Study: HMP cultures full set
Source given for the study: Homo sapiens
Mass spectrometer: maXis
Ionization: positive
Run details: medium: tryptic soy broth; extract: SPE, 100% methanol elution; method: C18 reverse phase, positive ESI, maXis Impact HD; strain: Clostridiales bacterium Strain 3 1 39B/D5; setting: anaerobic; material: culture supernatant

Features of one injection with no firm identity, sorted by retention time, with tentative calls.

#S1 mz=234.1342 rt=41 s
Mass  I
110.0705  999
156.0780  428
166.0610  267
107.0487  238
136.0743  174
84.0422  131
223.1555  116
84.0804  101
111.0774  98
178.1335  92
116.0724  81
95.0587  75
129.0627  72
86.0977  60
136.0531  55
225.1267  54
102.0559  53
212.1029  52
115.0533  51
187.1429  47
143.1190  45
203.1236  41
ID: Best ion formula, uncertain: C10H20NO5+. The call may need more than this one scan.

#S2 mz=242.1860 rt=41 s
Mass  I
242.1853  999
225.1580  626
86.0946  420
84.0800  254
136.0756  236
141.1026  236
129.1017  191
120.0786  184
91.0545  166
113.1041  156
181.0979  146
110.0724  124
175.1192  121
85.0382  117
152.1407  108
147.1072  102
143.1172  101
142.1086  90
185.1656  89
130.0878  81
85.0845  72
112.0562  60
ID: Best ion formula, uncertain: C12H24N3O2+.
Ranked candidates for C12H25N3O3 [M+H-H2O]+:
- H-Lys-Leu-OH, CC(C)CC(NC(=O)C(N)CCCCN)C(=O)O (18%)
- other (82%)
Annotated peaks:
- 242.1853 C12H24N3O2+ (precursor)
- 225.1580 C12H21N2O2+
- 143.1172 C7H15N2O+
- 141.1026 C7H13N2O+
- 129.1017 C6H13N2O+
- 91.0545 C7H7+
- 85.0382 C3H5N2O+
- 84.0800 C5H10N+

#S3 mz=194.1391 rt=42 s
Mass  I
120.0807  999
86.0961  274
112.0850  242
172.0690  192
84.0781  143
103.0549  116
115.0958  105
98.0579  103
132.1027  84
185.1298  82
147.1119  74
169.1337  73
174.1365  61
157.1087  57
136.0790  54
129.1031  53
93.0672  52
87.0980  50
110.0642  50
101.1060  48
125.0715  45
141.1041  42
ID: By mass alone: 86.0961 C5H12N+. Ranked ion formulas (unconfirmed): C8H20NO4+ (31% of fragment height). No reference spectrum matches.
